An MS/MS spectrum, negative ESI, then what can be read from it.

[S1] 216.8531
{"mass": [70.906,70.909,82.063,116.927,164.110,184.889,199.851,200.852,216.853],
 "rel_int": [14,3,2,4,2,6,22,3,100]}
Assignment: Reads as inorganic or metal-containing ion. It comes off at 3.8 min. CE 21.5.

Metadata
Organism: Solanum lycopersicum
Instrument: Thermo Q Exactive Plus Orbitrap
Study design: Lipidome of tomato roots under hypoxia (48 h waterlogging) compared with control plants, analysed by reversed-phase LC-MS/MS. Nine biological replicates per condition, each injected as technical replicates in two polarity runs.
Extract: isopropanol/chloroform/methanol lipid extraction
Material: roots
Method: C30 reversed phase, negative mode
Treatment: control (no waterlogging)
Strain: Moneymaker
Title: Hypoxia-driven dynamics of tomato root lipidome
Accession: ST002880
